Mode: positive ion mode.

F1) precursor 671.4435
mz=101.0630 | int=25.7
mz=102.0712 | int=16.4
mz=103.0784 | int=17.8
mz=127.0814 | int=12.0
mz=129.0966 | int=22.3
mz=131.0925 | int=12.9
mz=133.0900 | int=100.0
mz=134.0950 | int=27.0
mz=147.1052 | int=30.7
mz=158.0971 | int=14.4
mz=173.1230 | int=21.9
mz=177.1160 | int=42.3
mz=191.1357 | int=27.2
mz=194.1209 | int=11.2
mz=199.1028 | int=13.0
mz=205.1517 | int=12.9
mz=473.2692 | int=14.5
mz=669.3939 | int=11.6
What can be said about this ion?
By mass alone: 158.0971 C11H12N+. Eluted at 452 s.

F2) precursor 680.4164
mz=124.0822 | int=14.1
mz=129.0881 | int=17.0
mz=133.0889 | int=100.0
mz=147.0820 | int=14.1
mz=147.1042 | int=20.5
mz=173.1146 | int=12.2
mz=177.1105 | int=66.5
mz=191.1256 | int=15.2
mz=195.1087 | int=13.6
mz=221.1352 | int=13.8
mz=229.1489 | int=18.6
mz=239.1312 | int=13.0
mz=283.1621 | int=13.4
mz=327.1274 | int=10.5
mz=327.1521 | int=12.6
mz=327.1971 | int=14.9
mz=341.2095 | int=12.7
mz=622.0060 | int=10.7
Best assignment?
Unassigned. Eluted at 395 s.

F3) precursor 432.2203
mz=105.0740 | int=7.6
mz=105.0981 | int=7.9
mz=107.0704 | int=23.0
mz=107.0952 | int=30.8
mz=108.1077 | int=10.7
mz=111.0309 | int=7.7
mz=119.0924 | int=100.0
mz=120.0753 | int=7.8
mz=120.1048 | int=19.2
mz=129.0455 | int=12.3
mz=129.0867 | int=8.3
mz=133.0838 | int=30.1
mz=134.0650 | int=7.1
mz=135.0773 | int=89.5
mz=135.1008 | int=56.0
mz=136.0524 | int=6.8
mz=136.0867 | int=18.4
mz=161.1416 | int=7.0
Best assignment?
By mass alone: 136.0867 C7H10N3+, 107.0704 C4H11O3+. Eluted at 454 s.

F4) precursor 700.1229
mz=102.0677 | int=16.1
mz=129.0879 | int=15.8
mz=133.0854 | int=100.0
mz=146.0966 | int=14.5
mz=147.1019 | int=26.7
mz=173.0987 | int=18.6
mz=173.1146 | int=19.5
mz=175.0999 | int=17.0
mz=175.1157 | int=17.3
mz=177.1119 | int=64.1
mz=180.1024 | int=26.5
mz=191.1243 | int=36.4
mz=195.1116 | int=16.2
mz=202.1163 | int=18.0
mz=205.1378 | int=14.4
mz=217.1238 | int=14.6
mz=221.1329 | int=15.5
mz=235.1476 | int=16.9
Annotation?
By mass alone: 147.1019 C7H15O3+, 146.0966 C10H12N+. Eluted at 422 s.

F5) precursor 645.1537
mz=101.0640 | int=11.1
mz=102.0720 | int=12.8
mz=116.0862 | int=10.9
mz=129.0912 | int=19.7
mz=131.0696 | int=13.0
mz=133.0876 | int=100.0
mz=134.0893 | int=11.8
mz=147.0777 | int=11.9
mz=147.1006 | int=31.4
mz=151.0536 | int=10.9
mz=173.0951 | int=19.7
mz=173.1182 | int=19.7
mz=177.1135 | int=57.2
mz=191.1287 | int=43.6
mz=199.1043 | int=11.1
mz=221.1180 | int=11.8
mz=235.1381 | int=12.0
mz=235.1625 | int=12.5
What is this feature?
By mass alone: 173.1182 C9H17O3+, 129.0912 C7H13O2+. Eluted at 445 s.

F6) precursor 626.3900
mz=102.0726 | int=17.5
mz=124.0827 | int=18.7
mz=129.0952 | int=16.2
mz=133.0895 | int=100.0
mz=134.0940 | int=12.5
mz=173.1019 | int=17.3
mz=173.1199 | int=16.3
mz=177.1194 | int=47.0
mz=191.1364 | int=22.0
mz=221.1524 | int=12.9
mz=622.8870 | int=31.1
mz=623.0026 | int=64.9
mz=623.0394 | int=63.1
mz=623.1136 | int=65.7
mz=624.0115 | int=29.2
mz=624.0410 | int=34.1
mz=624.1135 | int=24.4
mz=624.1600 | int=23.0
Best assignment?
Unassigned. Eluted at 408 s.

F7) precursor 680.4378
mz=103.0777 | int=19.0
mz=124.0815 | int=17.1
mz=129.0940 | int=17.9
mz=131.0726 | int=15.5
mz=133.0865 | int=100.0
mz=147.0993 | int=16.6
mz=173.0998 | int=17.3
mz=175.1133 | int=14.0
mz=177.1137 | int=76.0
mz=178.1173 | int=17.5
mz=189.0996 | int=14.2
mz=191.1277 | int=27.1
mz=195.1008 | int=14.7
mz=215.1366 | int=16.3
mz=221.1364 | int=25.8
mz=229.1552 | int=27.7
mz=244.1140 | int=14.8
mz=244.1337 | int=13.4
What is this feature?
By mass alone: 133.0865 C6H13O3+. Eluted at 393 s.

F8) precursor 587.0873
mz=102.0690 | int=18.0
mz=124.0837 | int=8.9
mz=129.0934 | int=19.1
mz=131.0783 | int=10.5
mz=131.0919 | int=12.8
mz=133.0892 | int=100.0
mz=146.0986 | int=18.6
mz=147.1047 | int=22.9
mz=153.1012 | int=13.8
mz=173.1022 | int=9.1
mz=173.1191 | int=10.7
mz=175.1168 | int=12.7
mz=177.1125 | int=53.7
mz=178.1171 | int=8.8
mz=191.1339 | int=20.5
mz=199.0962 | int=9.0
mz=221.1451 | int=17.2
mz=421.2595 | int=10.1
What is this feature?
Unassigned. Eluted at 415 s.

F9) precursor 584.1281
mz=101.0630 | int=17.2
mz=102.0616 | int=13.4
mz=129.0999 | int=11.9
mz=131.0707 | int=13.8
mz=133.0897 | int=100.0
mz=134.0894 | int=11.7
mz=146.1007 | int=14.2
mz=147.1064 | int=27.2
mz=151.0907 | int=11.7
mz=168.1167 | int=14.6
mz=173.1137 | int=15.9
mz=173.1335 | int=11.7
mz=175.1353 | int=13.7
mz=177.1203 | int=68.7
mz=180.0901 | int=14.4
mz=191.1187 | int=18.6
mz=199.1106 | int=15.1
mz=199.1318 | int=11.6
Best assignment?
By mass alone: 173.1335 C13H17+, 131.0707 C6H11O3+. Eluted at 410 s.

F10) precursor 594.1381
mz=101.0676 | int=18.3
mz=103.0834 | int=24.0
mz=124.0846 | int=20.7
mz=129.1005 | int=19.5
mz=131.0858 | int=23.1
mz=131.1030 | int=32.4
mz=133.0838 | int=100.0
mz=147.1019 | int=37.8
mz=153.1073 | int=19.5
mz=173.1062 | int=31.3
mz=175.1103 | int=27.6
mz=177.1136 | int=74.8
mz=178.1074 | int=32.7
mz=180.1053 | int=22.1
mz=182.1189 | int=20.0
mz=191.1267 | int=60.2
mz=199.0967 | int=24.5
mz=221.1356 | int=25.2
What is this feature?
By mass alone: 147.1019 C7H15O3+, 131.0858 C10H11+. Eluted at 433 s.

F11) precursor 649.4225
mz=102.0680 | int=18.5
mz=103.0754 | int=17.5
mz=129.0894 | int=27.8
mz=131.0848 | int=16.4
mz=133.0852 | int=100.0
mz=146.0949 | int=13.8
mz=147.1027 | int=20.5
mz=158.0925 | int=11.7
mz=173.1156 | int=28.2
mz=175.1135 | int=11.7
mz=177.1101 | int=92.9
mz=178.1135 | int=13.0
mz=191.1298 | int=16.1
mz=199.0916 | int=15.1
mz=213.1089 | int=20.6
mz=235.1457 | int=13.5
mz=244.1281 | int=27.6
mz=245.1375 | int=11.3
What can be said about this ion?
By mass alone: 158.0925 C6H12N3O2+, 131.0848 C10H11+, 103.0754 C5H11O2+. Eluted at 446 s.

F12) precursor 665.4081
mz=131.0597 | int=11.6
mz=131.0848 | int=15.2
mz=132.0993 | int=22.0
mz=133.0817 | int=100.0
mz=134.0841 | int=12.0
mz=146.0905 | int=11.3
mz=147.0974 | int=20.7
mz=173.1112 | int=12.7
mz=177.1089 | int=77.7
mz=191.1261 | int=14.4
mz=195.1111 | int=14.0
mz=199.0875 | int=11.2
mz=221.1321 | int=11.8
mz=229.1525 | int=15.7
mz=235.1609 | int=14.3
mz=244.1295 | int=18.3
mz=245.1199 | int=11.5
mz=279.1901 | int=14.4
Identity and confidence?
By mass alone: 131.0597 C8H7N2+. Eluted at 395 s.

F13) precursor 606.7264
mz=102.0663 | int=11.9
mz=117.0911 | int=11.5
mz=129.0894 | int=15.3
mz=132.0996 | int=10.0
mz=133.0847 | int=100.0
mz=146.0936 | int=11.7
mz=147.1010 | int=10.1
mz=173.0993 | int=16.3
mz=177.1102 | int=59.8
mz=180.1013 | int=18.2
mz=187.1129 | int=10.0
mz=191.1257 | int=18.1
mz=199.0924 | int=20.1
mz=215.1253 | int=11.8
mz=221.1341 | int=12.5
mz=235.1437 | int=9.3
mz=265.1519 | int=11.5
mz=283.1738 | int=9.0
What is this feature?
By mass alone: 117.0911 C6H13O2+, 102.0663 C3H8N3O+. Eluted at 396 s.

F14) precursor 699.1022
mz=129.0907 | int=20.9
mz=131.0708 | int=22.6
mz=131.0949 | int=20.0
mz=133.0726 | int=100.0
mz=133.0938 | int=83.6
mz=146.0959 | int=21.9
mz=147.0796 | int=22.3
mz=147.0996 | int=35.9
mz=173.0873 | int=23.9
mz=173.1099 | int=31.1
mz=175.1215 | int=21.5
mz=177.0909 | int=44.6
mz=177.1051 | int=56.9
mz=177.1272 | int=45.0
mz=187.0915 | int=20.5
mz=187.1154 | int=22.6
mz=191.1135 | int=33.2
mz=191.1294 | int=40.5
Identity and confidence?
By mass alone: 146.0959 C10H12N+, 131.0708 C6H11O3+. Eluted at 429 s.

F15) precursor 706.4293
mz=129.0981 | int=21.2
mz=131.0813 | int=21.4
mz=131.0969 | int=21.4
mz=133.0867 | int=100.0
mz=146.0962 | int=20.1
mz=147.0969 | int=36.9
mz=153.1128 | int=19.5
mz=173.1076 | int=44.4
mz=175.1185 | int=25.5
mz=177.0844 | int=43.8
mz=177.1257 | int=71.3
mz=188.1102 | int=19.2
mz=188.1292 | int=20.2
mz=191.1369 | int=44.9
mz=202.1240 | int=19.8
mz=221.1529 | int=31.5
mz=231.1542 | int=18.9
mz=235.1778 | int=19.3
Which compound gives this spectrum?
By mass alone: 173.1076 C11H13N2+, 133.0867 C6H13O3+, 131.0813 C5H11N2O2+. Eluted at 430 s.

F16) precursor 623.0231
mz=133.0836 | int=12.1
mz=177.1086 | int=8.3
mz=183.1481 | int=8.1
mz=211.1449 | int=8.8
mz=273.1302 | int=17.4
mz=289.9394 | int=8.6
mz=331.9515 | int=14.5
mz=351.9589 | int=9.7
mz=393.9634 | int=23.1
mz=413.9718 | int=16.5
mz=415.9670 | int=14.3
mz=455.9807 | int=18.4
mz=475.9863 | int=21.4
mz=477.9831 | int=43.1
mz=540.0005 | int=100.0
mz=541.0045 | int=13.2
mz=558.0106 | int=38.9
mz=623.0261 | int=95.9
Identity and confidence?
Likely inorganic or metal-containing ion. Confidence 0.80. Eluted at 394 s.

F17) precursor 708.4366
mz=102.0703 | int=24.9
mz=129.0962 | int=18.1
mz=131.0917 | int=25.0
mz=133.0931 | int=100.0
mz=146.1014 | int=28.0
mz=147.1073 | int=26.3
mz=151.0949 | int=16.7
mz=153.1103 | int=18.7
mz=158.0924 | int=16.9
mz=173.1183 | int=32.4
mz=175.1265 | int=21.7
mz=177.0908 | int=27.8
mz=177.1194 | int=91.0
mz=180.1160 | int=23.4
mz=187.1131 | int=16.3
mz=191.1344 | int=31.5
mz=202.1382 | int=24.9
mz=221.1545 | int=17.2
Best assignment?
By mass alone: 173.1183 C9H17O3+, 158.0924 C6H12N3O2+. Eluted at 411 s.

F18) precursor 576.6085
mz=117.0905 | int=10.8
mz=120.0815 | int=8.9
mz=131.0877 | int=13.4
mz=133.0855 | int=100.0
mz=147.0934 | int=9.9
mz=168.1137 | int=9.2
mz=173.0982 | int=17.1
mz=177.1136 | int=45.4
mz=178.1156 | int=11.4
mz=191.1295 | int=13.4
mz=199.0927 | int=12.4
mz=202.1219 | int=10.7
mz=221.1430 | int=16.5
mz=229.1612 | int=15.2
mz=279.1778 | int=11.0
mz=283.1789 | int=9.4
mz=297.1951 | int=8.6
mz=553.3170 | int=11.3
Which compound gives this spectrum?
By mass alone: 120.0815 C8H10N+. Eluted at 394 s.

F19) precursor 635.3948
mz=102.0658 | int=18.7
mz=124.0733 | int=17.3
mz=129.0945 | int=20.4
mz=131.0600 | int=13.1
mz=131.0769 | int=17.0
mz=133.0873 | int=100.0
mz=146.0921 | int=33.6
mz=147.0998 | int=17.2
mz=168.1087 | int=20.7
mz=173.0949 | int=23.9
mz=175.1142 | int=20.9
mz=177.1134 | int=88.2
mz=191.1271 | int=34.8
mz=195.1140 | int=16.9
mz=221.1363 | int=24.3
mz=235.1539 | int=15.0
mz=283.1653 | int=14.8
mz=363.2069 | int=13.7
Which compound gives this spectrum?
By mass alone: 146.0921 C5H12N3O2+, 131.0600 C8H7N2+, 102.0658 C3H8N3O+. Eluted at 399 s.

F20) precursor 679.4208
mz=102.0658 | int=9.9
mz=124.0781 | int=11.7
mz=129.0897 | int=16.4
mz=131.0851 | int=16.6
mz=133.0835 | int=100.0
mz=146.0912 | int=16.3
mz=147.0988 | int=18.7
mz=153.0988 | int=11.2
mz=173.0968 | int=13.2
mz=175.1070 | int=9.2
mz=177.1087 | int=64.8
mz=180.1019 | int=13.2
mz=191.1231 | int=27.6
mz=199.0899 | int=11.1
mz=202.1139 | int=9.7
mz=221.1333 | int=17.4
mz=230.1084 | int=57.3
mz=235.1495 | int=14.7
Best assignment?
By mass alone: 131.0851 C10H11+, 102.0658 C3H8N3O+. Eluted at 419 s.

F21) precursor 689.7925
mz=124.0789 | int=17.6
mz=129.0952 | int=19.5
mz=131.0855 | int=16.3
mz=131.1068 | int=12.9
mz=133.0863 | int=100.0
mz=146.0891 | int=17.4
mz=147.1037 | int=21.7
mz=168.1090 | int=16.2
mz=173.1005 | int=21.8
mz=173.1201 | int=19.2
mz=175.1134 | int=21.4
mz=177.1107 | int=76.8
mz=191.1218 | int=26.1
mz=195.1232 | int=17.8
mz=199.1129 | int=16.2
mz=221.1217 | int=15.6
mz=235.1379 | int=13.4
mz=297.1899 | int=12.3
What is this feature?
By mass alone: 133.0863 C6H13O3+, 131.1068 C7H15O2+, 131.0855 C10H11+. Eluted at 410 s.

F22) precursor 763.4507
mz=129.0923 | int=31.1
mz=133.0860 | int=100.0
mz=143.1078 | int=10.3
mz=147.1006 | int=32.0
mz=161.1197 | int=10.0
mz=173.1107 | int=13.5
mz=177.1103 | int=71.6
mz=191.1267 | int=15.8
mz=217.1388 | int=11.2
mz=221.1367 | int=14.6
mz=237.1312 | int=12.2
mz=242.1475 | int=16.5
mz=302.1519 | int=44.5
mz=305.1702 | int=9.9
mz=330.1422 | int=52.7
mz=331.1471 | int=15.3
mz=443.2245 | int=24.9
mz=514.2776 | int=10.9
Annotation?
By mass alone: 133.0860 C6H13O3+. Eluted at 437 s.

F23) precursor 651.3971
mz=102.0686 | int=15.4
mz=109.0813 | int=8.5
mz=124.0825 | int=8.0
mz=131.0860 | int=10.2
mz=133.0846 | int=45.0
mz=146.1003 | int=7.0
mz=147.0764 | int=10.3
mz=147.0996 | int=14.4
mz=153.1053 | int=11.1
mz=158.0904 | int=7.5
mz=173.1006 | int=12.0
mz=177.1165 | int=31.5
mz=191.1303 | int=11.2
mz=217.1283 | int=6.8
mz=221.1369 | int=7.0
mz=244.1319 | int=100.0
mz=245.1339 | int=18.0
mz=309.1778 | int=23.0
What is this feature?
By mass alone: 147.0764 C5H11N2O3+, 131.0860 C10H11+. Eluted at 412 s.

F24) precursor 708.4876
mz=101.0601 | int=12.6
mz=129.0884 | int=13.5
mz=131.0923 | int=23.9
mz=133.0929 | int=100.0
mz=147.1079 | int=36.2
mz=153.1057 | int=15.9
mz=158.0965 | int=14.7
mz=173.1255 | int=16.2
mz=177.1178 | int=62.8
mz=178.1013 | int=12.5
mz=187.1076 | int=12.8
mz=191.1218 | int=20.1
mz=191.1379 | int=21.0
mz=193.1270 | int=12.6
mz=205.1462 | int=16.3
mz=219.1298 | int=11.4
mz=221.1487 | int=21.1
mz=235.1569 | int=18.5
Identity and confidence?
By mass alone: 158.0965 C11H12N+, 101.0601 C5H9O2+. Eluted at 447 s.

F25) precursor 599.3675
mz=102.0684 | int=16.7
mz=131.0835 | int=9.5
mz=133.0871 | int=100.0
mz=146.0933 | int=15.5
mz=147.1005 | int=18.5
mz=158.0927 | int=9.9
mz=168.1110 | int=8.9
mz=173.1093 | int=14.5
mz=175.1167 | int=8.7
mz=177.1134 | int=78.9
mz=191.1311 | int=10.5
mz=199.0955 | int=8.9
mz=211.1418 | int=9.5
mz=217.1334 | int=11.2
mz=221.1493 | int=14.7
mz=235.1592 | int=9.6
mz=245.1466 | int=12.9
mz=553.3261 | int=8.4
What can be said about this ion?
No annotation. Eluted at 398 s.

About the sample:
Source: Cutibacterium acnes and Staphylococcus aureus
Mass spectrometer: maXis
Medium: BHI with XAD16
Method: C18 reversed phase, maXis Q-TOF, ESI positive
Material: culture XAD16 extract
Extract: methanol-water (4:1)
Strain: KPA171202 and JE2
Treatment: coculture
Setting: anaerobic
Data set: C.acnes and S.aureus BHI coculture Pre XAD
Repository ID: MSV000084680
